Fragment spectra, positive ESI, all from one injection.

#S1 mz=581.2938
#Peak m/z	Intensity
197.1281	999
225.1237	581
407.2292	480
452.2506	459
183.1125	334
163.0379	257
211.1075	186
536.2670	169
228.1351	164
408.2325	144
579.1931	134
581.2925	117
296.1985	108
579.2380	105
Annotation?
Best ion formula, uncertain: C26H41N6O9+. RT 4.2 min.
Peak formulas, by exact mass: m/z 581.2925 C26H41N6O9+ (precursor); m/z 536.2670 C25H38N5O8+ loss of CH3NO; m/z 452.2506 C21H34N5O6+; m/z 225.1237 C11H17N2O3+; m/z 211.1075 C10H15N2O3+; m/z 197.1281 C10H17N2O2+; m/z 183.1125 C9H15N2O2+; m/z 163.0379 C9H7O3+

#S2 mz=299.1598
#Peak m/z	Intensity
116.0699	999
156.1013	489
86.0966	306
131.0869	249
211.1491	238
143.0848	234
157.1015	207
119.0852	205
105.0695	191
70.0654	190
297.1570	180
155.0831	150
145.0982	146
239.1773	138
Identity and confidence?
Ranked ion formulas (unconfirmed): C14H23N2O5+, score 0.18. By mass alone: 157.1015 C12H13+, 143.0848 C11H11+, 119.0852 C9H11+, 116.0699 C5H10NO2+, 105.0695 C8H9+, 86.0966 C5H12N+, 70.0654 C4H8N+. RT 4.2 min.

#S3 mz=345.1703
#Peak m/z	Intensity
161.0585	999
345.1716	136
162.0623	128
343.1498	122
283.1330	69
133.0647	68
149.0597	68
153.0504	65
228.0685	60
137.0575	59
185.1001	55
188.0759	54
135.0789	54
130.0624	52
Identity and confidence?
Ion C20H25O5+, likely [M+H]+ of C20H24O5; structure open. RT 4.3 min.
Peak formulas, by exact mass: m/z 345.1716 C20H25O5+ (precursor); m/z 283.1330 C18H19O3+ loss of C2H6O2; m/z 161.0585 C10H9O2+; m/z 149.0597 C9H9O2+; m/z 135.0789 C9H11O+; m/z 133.0647 C9H9O+

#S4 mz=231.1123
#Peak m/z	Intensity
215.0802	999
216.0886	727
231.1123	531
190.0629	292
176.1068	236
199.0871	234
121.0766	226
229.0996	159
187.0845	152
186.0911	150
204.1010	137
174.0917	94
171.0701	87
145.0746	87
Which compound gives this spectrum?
Ion C13H15N2O2+, likely [M+H]+ of C13H14N2O2; structure open. RT 4.1 min.
Peak formulas, by exact mass: m/z 231.1123 C13H15N2O2+ (precursor); m/z 216.0886 C12H12N2O2+•; m/z 215.0802 C12H11N2O2+ loss of CH4; m/z 204.1010 C12H14NO2+ loss of HCN; m/z 199.0871 C12H11N2O+ loss of CH4O; m/z 187.0845 C11H11N2O+ loss of C2H4O; m/z 186.0911 C12H12NO+ loss of CH3NO; m/z 176.1068 C11H14NO+ loss of C2HNO; m/z 174.0917 C11H12NO+ loss of C2H3NO; m/z 145.0746 C9H9N2+ loss of C4H6O2; m/z 121.0766 C7H9N2+

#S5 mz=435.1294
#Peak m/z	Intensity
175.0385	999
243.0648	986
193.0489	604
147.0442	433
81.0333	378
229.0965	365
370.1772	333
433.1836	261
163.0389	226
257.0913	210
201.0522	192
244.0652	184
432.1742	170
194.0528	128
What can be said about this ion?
No confident match or formula. RT 4.4 min.

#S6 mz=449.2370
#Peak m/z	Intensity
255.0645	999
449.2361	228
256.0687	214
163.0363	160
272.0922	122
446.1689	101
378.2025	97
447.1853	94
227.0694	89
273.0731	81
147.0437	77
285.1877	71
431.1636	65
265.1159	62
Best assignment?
Ion formula C20H34N4NaO6+; adduct and structure open. Another ion of the same compound would help confirm this. Much of the strong signal is not assigned to this ion. RT 4.0 min.

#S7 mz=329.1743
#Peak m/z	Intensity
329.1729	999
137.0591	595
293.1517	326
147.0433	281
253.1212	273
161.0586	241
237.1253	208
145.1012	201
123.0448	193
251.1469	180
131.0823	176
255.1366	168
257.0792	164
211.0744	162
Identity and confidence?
Ion C20H25O4+, likely [M+H]+ of C20H24O4; structure open. RT 4.4 min.
Peak formulas, by exact mass: m/z 329.1729 C20H25O4+ (precursor); m/z 293.1517 C20H21O2+ loss of 2 H2O; m/z 257.0792 C15H13O4+ loss of C5H12; m/z 255.1366 C17H19O2+ loss of C3H6O2; m/z 253.1212 C17H17O2+ loss of C3H8O2; m/z 237.1253 C17H17O+ loss of C3H8O3; m/z 211.0744 C14H11O2+; m/z 161.0586 C10H9O2+; m/z 147.0433 C9H7O2+; m/z 145.1012 C11H13+; m/z 137.0591 C8H9O2+

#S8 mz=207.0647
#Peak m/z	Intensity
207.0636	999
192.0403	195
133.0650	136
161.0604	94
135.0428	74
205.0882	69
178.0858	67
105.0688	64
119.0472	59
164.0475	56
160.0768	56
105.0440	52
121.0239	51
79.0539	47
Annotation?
Ion formula C11H11O4+; adduct and structure open. RT 4.1 min.

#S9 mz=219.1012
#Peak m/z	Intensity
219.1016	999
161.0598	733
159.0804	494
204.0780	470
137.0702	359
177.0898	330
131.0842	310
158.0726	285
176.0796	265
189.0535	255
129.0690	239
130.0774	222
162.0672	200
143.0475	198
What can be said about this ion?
Ion C13H15O3+, likely [M+H]+ of C13H14O3; structure open. RT 4.2 min.
Candidates for C13H14O3 [M+H]+, with the chance of each: Eupatoriochromene, CC(=O)c1cc2c(cc1O)OC(C)(C)C=C2 (0.41); 1-(6-hydroxy-2,2-dimethylchromen-7-yl)ethanone, CC(=O)c1cc2c(cc1O)C=CC(C)(C)O2 (0.11); 7-methoxy-1,8a-dimethyl-1H-naphthalene-2,6-dione, COC1=CC2(C)C(=CC1=O)C=CC(=O)C2C (0.05); 8-methoxy-2,2-dimethylchromene-7-carbaldehyde, COc1c(C=O)ccc2c1OC(C)(C)C=C2 (0.04); not listed (0.39)
Peak formulas, by exact mass: m/z 219.1016 C13H15O3+ (precursor); m/z 204.0780 C12H12O3+•; m/z 189.0535 C11H9O3+ loss of C2H6; m/z 177.0898 C11H13O2+ loss of C2H2O; m/z 162.0672 C10H10O2+•; m/z 161.0598 C10H9O2+ loss of C3H6O; m/z 159.0804 C11H11O+ loss of C2H4O2; m/z 158.0726 C11H10O+•; m/z 143.0475 C10H7O+ loss of C3H8O2; m/z 131.0842 C10H11+ loss of C3H4O3; m/z 130.0774 C10H10+•; m/z 129.0690 C10H9+ loss of C3H6O3

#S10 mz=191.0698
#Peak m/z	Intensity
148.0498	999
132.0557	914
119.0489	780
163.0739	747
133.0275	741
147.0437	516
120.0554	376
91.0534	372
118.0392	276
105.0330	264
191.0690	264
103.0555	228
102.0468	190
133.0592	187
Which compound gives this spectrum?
Ion formula C11H11O3+; adduct and structure open. RT 4.3 min.
Peak formulas, by exact mass: m/z 191.0690 C11H11O3+ (precursor); m/z 163.0739 C10H11O2+ loss of CO; m/z 147.0437 C9H7O2+ loss of C2H4O; m/z 133.0275 C8H5O2+ loss of C3H6O; m/z 132.0557 C9H8O+•; m/z 120.0554 C8H8O+•; m/z 119.0489 C8H7O+ loss of C3H4O2; m/z 105.0330 C7H5O+ loss of C4H6O2; m/z 102.0468 C8H6+•; m/z 91.0534 C7H7+

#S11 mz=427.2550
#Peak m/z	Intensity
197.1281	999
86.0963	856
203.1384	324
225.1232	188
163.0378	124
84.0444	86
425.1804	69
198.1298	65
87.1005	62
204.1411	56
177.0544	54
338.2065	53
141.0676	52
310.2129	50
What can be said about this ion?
Ion C20H35N4O6+, likely [M+H]+ of C20H34N4O6; structure open. RT 4.0 min.
Candidates for C20H34N4O6 [M+H]+, with the chance of each: CC(C)CC(NC(=O)C(CC(C)C)NC(=O)C1CCC(=O)N1)C(=O)NC(C)C(=O)O (in silico) (0.07); CCC(C)C(NC(=O)C1CCC(=O)N1)C(=O)NC(C(=O)NC(C)C(=O)O)C(C)CC (in silico) (0.05); CCC(C)C(NC(=O)C1CCC(=O)N1)C(=O)NC(CC(C)C)C(=O)NC(C)C(=O)O (in silico) (0.03); not listed (0.85)
Peak formulas, by exact mass: m/z 338.2065 C17H28N3O4+ loss of C3H7NO2; m/z 225.1232 C11H17N2O3+; m/z 203.1384 C9H19N2O3+; m/z 197.1281 C10H17N2O2+; m/z 177.0544 C10H9O3+; m/z 163.0378 C9H7O3+; m/z 86.0963 C5H12N+; m/z 84.0444 C4H6NO+

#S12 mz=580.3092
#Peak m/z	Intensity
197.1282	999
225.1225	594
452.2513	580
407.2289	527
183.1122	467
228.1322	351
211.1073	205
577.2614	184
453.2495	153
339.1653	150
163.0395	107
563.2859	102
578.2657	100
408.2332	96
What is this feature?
No annotation. RT 4.1 min.

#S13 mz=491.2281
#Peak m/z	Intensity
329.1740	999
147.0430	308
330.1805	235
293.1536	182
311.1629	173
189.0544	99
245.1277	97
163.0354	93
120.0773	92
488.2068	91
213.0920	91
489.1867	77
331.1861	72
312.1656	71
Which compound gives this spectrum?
Best ion formula, uncertain: C26H35O9+. RT 4.4 min.
Peak formulas, by exact mass: m/z 330.1805 C20H26O4+•; m/z 329.1740 C20H25O4+; m/z 311.1629 C20H23O3+; m/z 293.1536 C20H21O2+; m/z 189.0544 C11H9O3+; m/z 147.0430 C9H7O2+

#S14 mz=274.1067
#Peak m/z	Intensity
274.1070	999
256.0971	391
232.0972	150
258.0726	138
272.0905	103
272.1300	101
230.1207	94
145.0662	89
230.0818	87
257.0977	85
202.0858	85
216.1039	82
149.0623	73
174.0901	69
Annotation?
Ion C15H16NO4+, likely [M+H]+ of C15H15NO4; structure open. RT 4.1 min.

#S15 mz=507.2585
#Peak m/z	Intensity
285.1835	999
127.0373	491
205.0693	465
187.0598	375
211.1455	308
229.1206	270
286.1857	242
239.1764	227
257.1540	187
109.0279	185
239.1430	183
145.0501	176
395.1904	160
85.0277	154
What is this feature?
Ion C27H39O9+, likely [M+H]+ of C27H38O9; structure open. RT 4.3 min.
Peak formulas, by exact mass: m/z 285.1835 C19H25O2+; m/z 257.1540 C17H21O2+; m/z 239.1430 C17H19O+; m/z 229.1206 C15H17O2+; m/z 205.0693 C8H13O6+; m/z 187.0598 C8H11O5+; m/z 145.0501 C6H9O4+; m/z 127.0373 C6H7O3+; m/z 109.0279 C6H5O2+; m/z 85.0277 C4H5O2+

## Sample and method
Source given for the study: food fermentation metagenome
MS platform: maXis
Preparation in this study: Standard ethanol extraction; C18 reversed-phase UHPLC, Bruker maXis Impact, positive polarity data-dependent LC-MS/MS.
Method: maXis Impact, C18 RP-UHPLC, positive mode LC-MS/MS
Extract: ethanol
Project: GFOP - Food - Plate4 fermented
